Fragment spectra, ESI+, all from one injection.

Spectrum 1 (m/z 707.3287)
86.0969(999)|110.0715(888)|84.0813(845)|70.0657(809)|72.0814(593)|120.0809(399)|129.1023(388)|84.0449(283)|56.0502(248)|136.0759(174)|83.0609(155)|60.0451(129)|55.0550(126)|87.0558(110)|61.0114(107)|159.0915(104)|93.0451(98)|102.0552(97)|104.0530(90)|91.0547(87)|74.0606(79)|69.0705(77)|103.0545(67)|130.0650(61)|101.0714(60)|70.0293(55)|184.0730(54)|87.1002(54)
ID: Fragments with one fitting formula: 159.0915 C10H11N2+, 130.0650 C9H8N+, 120.0809 C8H10N+, 110.0715 C5H8N3+, 103.0545 C8H7+, 102.0552 C4H8NO2+, 101.0714 C4H9N2O+, 93.0451 C5H5N2+, 91.0547 C7H7+, 87.0558 C3H7N2O+, 86.0969 C5H12N+, 84.0813 C5H10N+, 84.0449 C4H6NO+, 83.0609 C4H7N2+, 74.0606 C3H8NO+, 72.0814 C4H10N+, 70.0657 C4H8N+, 70.0293 C3H4NO+, 69.0705 C5H9+, 60.0451 C2H6NO+, 56.0502 C3H6N+, 55.0550 C4H7+. Possible markers: 120.0809 (phenylalanine immonium), 110.0715 (histidine immonium), 84.0813 (lysine or pipecolate immonium). Retention 153 s.

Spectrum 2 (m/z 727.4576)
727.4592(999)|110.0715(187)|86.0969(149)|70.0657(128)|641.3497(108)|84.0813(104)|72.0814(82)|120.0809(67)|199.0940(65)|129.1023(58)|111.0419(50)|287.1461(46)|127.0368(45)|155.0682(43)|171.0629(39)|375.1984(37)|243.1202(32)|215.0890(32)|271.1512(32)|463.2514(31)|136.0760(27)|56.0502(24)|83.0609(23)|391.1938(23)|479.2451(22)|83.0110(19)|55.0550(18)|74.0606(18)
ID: Fragments with one fitting formula: 120.0809 C8H10N+, 110.0715 C5H8N3+, 86.0969 C5H12N+, 84.0813 C5H10N+, 83.0609 C4H7N2+, 74.0606 C3H8NO+, 72.0814 C4H10N+, 70.0657 C4H8N+, 56.0502 C3H6N+, 55.0550 C4H7+. Possible markers: 120.0809 (phenylalanine immonium), 110.0715 (histidine immonium), 86.0969 (leucine or isoleucine immonium). Retention 180 s.

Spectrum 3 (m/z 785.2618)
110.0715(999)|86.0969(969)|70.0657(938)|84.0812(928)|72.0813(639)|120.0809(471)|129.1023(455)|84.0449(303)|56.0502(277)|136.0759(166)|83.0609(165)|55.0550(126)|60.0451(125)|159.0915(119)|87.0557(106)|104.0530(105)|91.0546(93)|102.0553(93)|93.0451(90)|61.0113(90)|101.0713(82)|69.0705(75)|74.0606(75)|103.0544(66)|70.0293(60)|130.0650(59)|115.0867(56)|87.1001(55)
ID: Fragments with one fitting formula: 159.0915 C10H11N2+, 130.0650 C9H8N+, 120.0809 C8H10N+, 115.0867 C5H11N2O+, 110.0715 C5H8N3+, 103.0544 C8H7+, 102.0553 C4H8NO2+, 101.0713 C4H9N2O+, 93.0451 C5H5N2+, 91.0546 C7H7+, 87.0557 C3H7N2O+, 86.0969 C5H12N+, 84.0812 C5H10N+, 84.0449 C4H6NO+, 83.0609 C4H7N2+, 74.0606 C3H8NO+, 72.0813 C4H10N+, 70.0657 C4H8N+, 70.0293 C3H4NO+, 69.0705 C5H9+, 60.0451 C2H6NO+, 56.0502 C3H6N+, 55.0550 C4H7+. Possible markers: 120.0809 (phenylalanine immonium), 110.0715 (histidine immonium), 86.0969 (leucine or isoleucine immonium). Retention 151 s.

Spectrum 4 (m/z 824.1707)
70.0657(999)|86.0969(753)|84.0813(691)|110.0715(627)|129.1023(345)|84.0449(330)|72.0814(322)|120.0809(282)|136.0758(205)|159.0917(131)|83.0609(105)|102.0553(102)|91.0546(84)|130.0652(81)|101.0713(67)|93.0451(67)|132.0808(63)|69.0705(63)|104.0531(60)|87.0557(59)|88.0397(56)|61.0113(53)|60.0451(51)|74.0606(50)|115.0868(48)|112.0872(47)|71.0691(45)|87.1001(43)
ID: Fragments with one fitting formula: 159.0917 C10H11N2+, 132.0808 C9H10N+, 130.0652 C9H8N+, 120.0809 C8H10N+, 110.0715 C5H8N3+, 102.0553 C4H8NO2+, 101.0713 C4H9N2O+, 93.0451 C5H5N2+, 91.0546 C7H7+, 88.0397 C3H6NO2+, 87.0557 C3H7N2O+, 86.0969 C5H12N+, 84.0813 C5H10N+, 84.0449 C4H6NO+, 83.0609 C4H7N2+, 72.0814 C4H10N+, 70.0657 C4H8N+, 69.0705 C5H9+, 60.0451 C2H6NO+. Possible markers: 120.0809 (phenylalanine immonium), 110.0715 (histidine immonium), 86.0969 (leucine or isoleucine immonium). Retention 151 s.

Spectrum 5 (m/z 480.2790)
113.0599(999) <C6H9O2+>|69.0341(101) <C4H5O+>|462.2657(48)|480.2765(32) <C22H42NO10+ precursor>|126.0219(30)|478.0853(25)|464.0694(20)|337.2517(20)|465.0779(16)|339.2881(16)|477.0808(13)|209.1320(13)|81.0704(11)|157.0860(10)
ID: Tentatively C=C(C)C(=O)OCCOCCOCCOCCOCCOCCOCCOC(=O)C(=C)C (C22H38O10, [M+NH4]+). Likely class: Carboxylic acids and derivatives. Estimated probability 0.54. Retention 164 s.
Ranked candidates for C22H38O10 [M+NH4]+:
- C=C(C)C(=O)OCCOCCOCCOCCOCCOCCOCCOC(=O)C(=C)C: 0.54
- something else: 0.46

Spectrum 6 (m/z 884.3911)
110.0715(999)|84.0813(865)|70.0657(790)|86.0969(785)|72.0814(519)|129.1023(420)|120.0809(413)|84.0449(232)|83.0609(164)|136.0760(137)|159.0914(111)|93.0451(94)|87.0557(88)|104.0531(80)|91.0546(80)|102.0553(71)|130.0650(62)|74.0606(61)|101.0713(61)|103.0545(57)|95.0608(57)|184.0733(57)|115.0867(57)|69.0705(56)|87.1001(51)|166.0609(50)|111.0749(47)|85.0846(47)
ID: Fragments with one fitting formula: 159.0914 C10H11N2+, 130.0650 C9H8N+, 120.0809 C8H10N+, 115.0867 C5H11N2O+, 110.0715 C5H8N3+, 103.0545 C8H7+, 102.0553 C4H8NO2+, 101.0713 C4H9N2O+, 95.0608 C5H7N2+, 93.0451 C5H5N2+, 91.0546 C7H7+, 87.0557 C3H7N2O+, 86.0969 C5H12N+, 84.0813 C5H10N+, 84.0449 C4H6NO+, 83.0609 C4H7N2+, 74.0606 C3H8NO+, 72.0814 C4H10N+, 70.0657 C4H8N+, 69.0705 C5H9+. Possible markers: 120.0809 (phenylalanine immonium), 110.0715 (histidine immonium), 84.0813 (lysine or pipecolate immonium). Retention 153 s.

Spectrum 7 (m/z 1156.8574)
110.0715(999) <C5H8N3+>|84.0813(926) <C5H10N+>|86.0969(613) <C5H12N+>|129.1023(511) <C6H13N2O+>|120.0810(446) <C8H10N+>|84.0449(280) <C4H6NO+>|136.0759(203) <C8H10NO+>|83.0609(183) <C4H7N2+>|93.0451(120) <C5H5N2+>|91.0546(113) <C7H7+>|159.0918(100) <C10H11N2+>|102.0553(79) <C4H8NO2+>|95.0608(70) <C5H7N2+>|130.0652(68) <C9H8N+>|101.0713(67) <C4H9N2O+>|115.0867(64) <C5H11N2O+>|104.0530(62)|103.0545(56) <C8H7+>|87.0557(55) <C3H7N2O+>|237.1353(53) <C11H17N4O2+>|132.0808(52) <C9H10N+>|85.0845(51)|166.0609(48) <C7H8N3O2+>|111.0750(48)|141.1020(47) <C7H13N2O+>|155.0818(47) <C7H11N2O2+>|112.0871(46) <C5H10N3+>|129.0659(46) <C5H9N2O2+>
ID: C58H114N11O12+; most likely C29H55N5O6 as [2M+NH4]+. No structure assigned. Another ion of the same compound would help confirm this. Estimated probability 0.83. Retention 151 s.

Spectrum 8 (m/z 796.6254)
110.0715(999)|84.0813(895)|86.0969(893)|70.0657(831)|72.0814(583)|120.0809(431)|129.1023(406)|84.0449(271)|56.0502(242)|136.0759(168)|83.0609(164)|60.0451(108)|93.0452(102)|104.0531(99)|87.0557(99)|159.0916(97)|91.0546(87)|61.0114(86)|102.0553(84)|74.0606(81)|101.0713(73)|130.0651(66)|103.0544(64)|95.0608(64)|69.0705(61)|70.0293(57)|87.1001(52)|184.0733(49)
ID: Fragments with one fitting formula: 159.0916 C10H11N2+, 130.0651 C9H8N+, 120.0809 C8H10N+, 110.0715 C5H8N3+, 103.0544 C8H7+, 102.0553 C4H8NO2+, 101.0713 C4H9N2O+, 95.0608 C5H7N2+, 93.0452 C5H5N2+, 91.0546 C7H7+, 87.0557 C3H7N2O+, 86.0969 C5H12N+, 84.0813 C5H10N+, 84.0449 C4H6NO+, 83.0609 C4H7N2+, 74.0606 C3H8NO+, 72.0814 C4H10N+, 70.0657 C4H8N+, 70.0293 C3H4NO+, 69.0705 C5H9+, 60.0451 C2H6NO+, 56.0502 C3H6N+. Possible markers: 120.0809 (phenylalanine immonium), 110.0715 (histidine immonium), 84.0813 (lysine or pipecolate immonium). Retention 152 s.

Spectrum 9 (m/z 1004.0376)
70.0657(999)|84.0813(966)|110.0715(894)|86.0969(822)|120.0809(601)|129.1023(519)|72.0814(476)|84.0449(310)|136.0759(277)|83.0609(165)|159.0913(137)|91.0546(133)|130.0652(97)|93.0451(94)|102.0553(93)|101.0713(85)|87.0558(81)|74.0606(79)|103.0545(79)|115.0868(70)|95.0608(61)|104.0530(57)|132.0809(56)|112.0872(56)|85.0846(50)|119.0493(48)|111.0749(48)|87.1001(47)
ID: Fragments with one fitting formula: 159.0913 C10H11N2+, 132.0809 C9H10N+, 130.0652 C9H8N+, 120.0809 C8H10N+, 115.0868 C5H11N2O+, 112.0872 C5H10N3+, 110.0715 C5H8N3+, 103.0545 C8H7+, 102.0553 C4H8NO2+, 101.0713 C4H9N2O+, 95.0608 C5H7N2+, 93.0451 C5H5N2+, 91.0546 C7H7+, 87.0558 C3H7N2O+, 86.0969 C5H12N+, 84.0813 C5H10N+, 84.0449 C4H6NO+, 83.0609 C4H7N2+, 74.0606 C3H8NO+, 72.0814 C4H10N+, 70.0657 C4H8N+. Possible markers: 120.0809 (phenylalanine immonium), 110.0715 (histidine immonium), 84.0813 (lysine or pipecolate immonium). Retention 153 s.

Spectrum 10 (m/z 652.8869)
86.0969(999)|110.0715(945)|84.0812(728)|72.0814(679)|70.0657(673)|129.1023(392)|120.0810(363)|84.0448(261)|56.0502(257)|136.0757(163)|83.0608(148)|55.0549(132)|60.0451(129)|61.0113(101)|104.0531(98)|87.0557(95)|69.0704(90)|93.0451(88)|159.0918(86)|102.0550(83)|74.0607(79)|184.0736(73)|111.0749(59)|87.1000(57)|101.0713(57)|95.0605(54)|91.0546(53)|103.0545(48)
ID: Fragments with one fitting formula: 159.0918 C10H11N2+, 120.0810 C8H10N+, 110.0715 C5H8N3+, 102.0550 C4H8NO2+, 101.0713 C4H9N2O+, 95.0605 C5H7N2+, 93.0451 C5H5N2+, 91.0546 C7H7+, 87.0557 C3H7N2O+, 86.0969 C5H12N+, 84.0812 C5H10N+, 84.0448 C4H6NO+, 83.0608 C4H7N2+, 74.0607 C3H8NO+, 72.0814 C4H10N+, 70.0657 C4H8N+, 69.0704 C5H9+, 60.0451 C2H6NO+, 56.0502 C3H6N+, 55.0549 C4H7+. Possible markers: 120.0810 (phenylalanine immonium), 110.0715 (histidine immonium), 84.0812 (lysine or pipecolate immonium). Retention 151 s.

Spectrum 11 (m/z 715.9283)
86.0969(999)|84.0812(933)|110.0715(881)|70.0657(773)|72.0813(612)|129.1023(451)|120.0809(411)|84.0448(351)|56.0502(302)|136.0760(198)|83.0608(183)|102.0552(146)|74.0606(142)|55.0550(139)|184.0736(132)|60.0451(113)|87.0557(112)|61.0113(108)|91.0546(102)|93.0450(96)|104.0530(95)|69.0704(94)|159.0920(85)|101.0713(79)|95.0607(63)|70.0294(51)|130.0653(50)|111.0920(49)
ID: Fragments with one fitting formula: 159.0920 C10H11N2+, 130.0653 C9H8N+, 120.0809 C8H10N+, 110.0715 C5H8N3+, 102.0552 C4H8NO2+, 101.0713 C4H9N2O+, 95.0607 C5H7N2+, 93.0450 C5H5N2+, 91.0546 C7H7+, 87.0557 C3H7N2O+, 86.0969 C5H12N+, 84.0812 C5H10N+, 84.0448 C4H6NO+, 83.0608 C4H7N2+, 74.0606 C3H8NO+, 72.0813 C4H10N+, 70.0657 C4H8N+, 70.0294 C3H4NO+, 69.0704 C5H9+, 60.0451 C2H6NO+, 56.0502 C3H6N+, 55.0550 C4H7+. Possible markers: 120.0809 (phenylalanine immonium), 110.0715 (histidine immonium), 84.0812 (lysine or pipecolate immonium). Retention 345 s.

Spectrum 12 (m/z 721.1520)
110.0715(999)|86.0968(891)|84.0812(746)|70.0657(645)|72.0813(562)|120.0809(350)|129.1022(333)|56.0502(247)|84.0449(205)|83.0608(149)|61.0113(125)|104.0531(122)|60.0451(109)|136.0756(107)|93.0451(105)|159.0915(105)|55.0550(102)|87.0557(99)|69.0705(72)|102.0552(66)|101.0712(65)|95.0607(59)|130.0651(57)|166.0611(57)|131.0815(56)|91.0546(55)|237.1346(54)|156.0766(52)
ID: Fragments with one fitting formula: 159.0915 C10H11N2+, 156.0766 C6H10N3O2+, 131.0815 C5H11N2O2+, 130.0651 C9H8N+, 120.0809 C8H10N+, 110.0715 C5H8N3+, 102.0552 C4H8NO2+, 101.0712 C4H9N2O+, 95.0607 C5H7N2+, 93.0451 C5H5N2+, 91.0546 C7H7+, 87.0557 C3H7N2O+, 86.0968 C5H12N+, 84.0812 C5H10N+, 84.0449 C4H6NO+, 83.0608 C4H7N2+, 72.0813 C4H10N+, 70.0657 C4H8N+, 69.0705 C5H9+, 60.0451 C2H6NO+, 56.0502 C3H6N+, 55.0550 C4H7+. Possible markers: 120.0809 (phenylalanine immonium), 110.0715 (histidine immonium), 86.0968 (leucine or isoleucine immonium). Retention 151 s.

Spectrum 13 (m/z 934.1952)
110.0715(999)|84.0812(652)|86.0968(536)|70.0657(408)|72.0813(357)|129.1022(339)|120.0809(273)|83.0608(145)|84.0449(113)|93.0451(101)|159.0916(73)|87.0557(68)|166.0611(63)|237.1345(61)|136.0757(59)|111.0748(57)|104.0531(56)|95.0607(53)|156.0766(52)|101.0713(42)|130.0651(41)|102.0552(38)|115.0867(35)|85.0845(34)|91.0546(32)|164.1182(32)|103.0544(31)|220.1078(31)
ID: Fragments with one fitting formula: 159.0916 C10H11N2+, 156.0766 C6H10N3O2+, 120.0809 C8H10N+, 110.0715 C5H8N3+, 95.0607 C5H7N2+, 93.0451 C5H5N2+, 87.0557 C3H7N2O+, 86.0968 C5H12N+, 84.0812 C5H10N+, 84.0449 C4H6NO+, 83.0608 C4H7N2+, 72.0813 C4H10N+, 70.0657 C4H8N+. Possible markers: 120.0809 (phenylalanine immonium), 110.0715 (histidine immonium), 86.0968 (leucine or isoleucine immonium). Retention 152 s.

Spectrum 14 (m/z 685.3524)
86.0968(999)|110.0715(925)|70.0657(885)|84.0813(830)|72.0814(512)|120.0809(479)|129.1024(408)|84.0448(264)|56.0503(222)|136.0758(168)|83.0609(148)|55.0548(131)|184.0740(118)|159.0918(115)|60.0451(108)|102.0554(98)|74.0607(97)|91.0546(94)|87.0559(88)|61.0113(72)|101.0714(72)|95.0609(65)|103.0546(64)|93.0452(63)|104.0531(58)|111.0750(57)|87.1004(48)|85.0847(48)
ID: Fragments with one fitting formula: 159.0918 C10H11N2+, 120.0809 C8H10N+, 110.0715 C5H8N3+, 103.0546 C8H7+, 102.0554 C4H8NO2+, 101.0714 C4H9N2O+, 95.0609 C5H7N2+, 93.0452 C5H5N2+, 91.0546 C7H7+, 87.0559 C3H7N2O+, 86.0968 C5H12N+, 84.0813 C5H10N+, 84.0448 C4H6NO+, 83.0609 C4H7N2+, 74.0607 C3H8NO+, 72.0814 C4H10N+, 70.0657 C4H8N+, 60.0451 C2H6NO+, 56.0503 C3H6N+, 55.0548 C4H7+. Possible markers: 120.0809 (phenylalanine immonium), 110.0715 (histidine immonium), 84.0813 (lysine or pipecolate immonium). Retention 346 s.

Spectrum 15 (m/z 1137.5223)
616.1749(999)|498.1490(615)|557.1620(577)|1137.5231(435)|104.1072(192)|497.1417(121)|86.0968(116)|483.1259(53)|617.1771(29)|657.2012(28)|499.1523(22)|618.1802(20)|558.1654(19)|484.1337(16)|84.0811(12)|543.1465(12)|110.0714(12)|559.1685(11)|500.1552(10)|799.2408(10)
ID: Fragments with one fitting formula: 104.1072 C5H14NO+, 86.0968 C5H12N+. Possible markers: 104.1072 (choline). Retention 175 s.

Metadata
Organism: Golden Syrian hamster
MS platform: Q Exactive Plus
Preparation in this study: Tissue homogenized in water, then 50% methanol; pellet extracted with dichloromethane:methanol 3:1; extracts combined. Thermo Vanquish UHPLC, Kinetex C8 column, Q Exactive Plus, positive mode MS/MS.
Sample: material: spleen; method: C8 column, positive mode, Q Exactive Plus; health: infected with Leishmania donovani; treatment: antibiotics
Project: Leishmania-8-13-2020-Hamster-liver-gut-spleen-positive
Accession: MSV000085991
